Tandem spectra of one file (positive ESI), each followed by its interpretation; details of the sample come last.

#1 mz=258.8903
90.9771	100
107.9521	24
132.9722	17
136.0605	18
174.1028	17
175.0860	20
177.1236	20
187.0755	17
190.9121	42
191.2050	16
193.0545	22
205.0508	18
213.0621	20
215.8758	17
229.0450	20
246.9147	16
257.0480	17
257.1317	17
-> Probably not a sample metabolite as such: salt cluster ion, CH5O4Cl2Na3K+. This scan alone may not settle the call. Confidence 0.94. Elutes at 847 s.

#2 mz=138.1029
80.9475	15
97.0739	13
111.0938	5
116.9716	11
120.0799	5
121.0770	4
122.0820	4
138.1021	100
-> Ion formula C7H12N3+; adduct and structure open. This scan alone may not settle the call. Elutes at 831 s.

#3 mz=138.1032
95.0607	4	C5H7N2+ loss of C2H5N
97.0774	3	C5H9N2+ loss of C2H3N
106.0478	3
110.0592	2
116.9725	3
122.0846	2
138.1021	100	C7H12N3+ (precursor)
-> Best ion formula, uncertain: C7H12N3+. Confidence 0.85. Elutes at 876 s.

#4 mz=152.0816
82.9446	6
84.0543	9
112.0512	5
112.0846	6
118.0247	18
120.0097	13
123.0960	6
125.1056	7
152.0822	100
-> Best ion formula, uncertain: C7H10N3O+. This scan alone may not settle the call. Elutes at 806 s.

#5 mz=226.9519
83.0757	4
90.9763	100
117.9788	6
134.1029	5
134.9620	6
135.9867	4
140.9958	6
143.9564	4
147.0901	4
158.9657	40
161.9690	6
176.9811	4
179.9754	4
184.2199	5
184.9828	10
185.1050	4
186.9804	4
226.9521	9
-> Likely inorganic or metal-containing ion. Confidence 0.80. Elutes at 866 s.

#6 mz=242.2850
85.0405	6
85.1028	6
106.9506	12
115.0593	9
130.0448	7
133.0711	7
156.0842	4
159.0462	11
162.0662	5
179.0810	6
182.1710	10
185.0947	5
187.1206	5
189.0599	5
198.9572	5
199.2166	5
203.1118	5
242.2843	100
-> Ion formula C16H36N+; adduct and structure open. This scan alone may not settle the call. Elutes at 876 s.

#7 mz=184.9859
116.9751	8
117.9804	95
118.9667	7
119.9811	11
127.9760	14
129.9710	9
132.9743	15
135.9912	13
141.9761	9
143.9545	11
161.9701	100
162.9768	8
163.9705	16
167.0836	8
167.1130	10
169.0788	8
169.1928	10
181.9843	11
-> Likely inorganic or metal-containing ion. This scan alone may not settle the call. Confidence 0.77. Elutes at 840 s.

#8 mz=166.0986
82.9454	9
83.0590	7
97.0309	9
107.0612	6	C6H7N2+ loss of C2H5NO
109.0330	9
110.0728	12
120.9769	8
123.0540	8
123.0923	22	C7H11N2+ loss of HNCO
124.0862	64	C6H10N3+ loss of C2H2O
125.0708	14	C6H9N2O+ loss of C2H3N
125.1056	19
126.0636	5
138.0649	8
140.0562	9
150.0582	6
150.0801	10
166.0992	100	C8H12N3O+ (precursor)
-> Likely formula C8H11N3O ([M+H]+, ion C8H12N3O+). This scan alone may not settle the call. Confidence 0.76. Elutes at 823 s.
Possible structures for C8H11N3O [M+H]+ (probability): N-(2,5-dimethylpyrimidin-4-yl)acetamide, CC(=O)Nc1nc(C)ncc1C (in silico), p=0.07 | CC(=O)Nc1cnc(C)nc1C (in silico), p=0.03 | CC(=O)Nc1nc(C)cnc1C (in silico), p=0.03 | something else, p=0.87

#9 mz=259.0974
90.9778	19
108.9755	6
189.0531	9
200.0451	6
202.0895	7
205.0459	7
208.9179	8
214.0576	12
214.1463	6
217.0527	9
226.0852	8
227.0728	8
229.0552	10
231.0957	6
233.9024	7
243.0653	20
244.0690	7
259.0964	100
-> Ion formula C15H15O4+; adduct and structure open. This scan alone may not settle the call. Elutes at 810 s.

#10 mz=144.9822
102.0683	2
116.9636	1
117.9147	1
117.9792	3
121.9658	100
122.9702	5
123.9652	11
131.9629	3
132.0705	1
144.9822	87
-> Likely inorganic or metal-containing ion. Confidence 0.80. Elutes at 839 s.

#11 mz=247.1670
111.0896	3
124.0873	100	C6H10N3+
125.0878	3
137.1089	3
138.9961	3
148.0887	12	C8H10N3+ loss of C4H9N3
165.0679	3
186.1665	6
188.0548	2
189.1105	6
202.1195	3
204.1031	3
205.0953	3
206.1416	7	C10H16N5+ loss of C2H3N
221.9251	4
228.2298	3
229.1082	3
230.1171	4
-> Best ion formula, uncertain: C12H19N6+. This scan alone may not settle the call. Confidence 0.90. Elutes at 877 s.

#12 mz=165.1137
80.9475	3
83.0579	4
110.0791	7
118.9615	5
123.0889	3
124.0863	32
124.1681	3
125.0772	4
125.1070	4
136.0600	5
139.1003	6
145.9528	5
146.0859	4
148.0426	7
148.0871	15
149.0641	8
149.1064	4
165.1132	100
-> Best ion formula, uncertain: C8H13N4+. Elutes at 864 s.

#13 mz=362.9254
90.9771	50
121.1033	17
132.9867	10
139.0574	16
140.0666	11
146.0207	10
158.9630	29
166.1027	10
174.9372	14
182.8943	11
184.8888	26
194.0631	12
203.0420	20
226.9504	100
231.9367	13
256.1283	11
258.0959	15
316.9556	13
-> Likely inorganic or metal-containing ion. This scan alone may not settle the call. Confidence 0.78. Elutes at 843 s.

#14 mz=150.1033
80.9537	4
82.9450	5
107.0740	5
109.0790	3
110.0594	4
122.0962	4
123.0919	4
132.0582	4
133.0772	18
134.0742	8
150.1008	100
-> Neutral losses: NH3 to 133.0772, HCN to 123.0919. Low-mass fragments fit 123.0919 C7H11N2+. Elutes at 875 s.

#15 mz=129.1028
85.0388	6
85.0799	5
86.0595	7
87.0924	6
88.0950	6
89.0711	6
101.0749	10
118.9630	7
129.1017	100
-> Likely formula C6H12N2O ([M+H]+, ion C6H13N2O+). Elutes at 876 s.

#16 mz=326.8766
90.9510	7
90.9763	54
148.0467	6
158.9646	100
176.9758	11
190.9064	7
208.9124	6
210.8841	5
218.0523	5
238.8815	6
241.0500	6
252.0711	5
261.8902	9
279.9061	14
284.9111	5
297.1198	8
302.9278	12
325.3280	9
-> Probably not a sample metabolite as such: salt cluster ion, C2H4O4Cl2F3Na3K+. This scan alone may not settle the call. Confidence 0.93. Elutes at 852 s.

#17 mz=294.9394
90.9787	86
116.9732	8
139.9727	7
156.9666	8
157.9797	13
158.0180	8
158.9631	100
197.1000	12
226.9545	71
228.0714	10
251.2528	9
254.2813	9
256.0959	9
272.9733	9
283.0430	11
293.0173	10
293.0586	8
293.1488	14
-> Probably not a sample metabolite as such: salt cluster ion, C4O4F6Na3+. Confidence 0.97. Elutes at 859 s.

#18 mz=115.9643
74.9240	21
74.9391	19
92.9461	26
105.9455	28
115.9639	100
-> Likely inorganic or metal-containing ion. This scan alone may not settle the call. Confidence 0.76. Elutes at 821 s.

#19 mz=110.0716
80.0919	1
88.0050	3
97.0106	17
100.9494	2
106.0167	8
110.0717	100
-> Likely formula C5H7N3 ([M+H]+, ion C5H8N3+). Elutes at 874 s.

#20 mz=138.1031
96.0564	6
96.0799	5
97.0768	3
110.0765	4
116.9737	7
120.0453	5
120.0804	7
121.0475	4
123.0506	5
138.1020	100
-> Best ion formula, uncertain: C7H12N3+. Elutes at 810 s.

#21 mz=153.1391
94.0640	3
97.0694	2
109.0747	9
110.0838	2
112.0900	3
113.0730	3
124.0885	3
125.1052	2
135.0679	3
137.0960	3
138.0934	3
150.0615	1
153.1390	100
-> Best ion formula, uncertain: C9H17N2+. Elutes at 877 s.

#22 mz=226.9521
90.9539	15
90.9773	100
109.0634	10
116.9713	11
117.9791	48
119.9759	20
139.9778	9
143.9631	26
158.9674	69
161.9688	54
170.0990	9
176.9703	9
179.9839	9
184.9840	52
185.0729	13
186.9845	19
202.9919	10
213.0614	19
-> Likely inorganic or metal-containing ion. Confidence 0.80. Elutes at 832 s.

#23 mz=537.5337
254.2494	1
281.2975	20	C18H37N2+
282.2267	3
282.2796	100	C18H36NO+
283.2083	1
283.2838	16
284.2914	1
299.3076	24	C18H39N2O+
300.3098	6
301.3113	1
304.9804	1
310.3098	1
354.8117	1
489.8047	2
507.8260	2
537.5349	85	C34H69N2O2+ (precursor)
-> Tentatively N-[2-(hexadecanoylamino)ethyl]hexadecanamide, CCCCCCCCCCCCCCCC(=O)NCCNC(=O)CCCCCCCCCCCCCCC or a related isomer (C34H68N2O2, [M+H]+). Confidence 0.68. Elutes at 853 s.
Possible structures for C34H68N2O2 [M+H]+ (probability): N-[2-(hexadecanoylamino)ethyl]hexadecanamide, CCCCCCCCCCCCCCCC(=O)NCCNC(=O)CCCCCCCCCCCCCCC, p=0.68 | something else, p=0.32

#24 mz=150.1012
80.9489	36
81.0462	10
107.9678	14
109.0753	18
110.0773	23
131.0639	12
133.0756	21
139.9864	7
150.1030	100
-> Best ion formula, uncertain: C8H12N3+. This scan alone may not settle the call. Elutes at 819 s.

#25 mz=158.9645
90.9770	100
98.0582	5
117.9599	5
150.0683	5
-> Probably not a sample metabolite as such: salt cluster ion, C2H2O4Na3+. This scan alone may not settle the call. Confidence 0.95. Elutes at 850 s.

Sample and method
Source: Citrus sinensis
Instrument: maXis 4G
Preparation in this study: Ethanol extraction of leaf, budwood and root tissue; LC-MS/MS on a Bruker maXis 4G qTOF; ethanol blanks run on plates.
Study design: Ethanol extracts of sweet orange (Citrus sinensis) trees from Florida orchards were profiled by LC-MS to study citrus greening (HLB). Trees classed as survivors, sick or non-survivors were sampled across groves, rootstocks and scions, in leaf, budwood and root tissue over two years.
Setting: orchard grove
Extract: ethanol
Disease rating: 5
Strain: Valencia scion
Material: Budwood
Genotype: rootstock Swingle
Study: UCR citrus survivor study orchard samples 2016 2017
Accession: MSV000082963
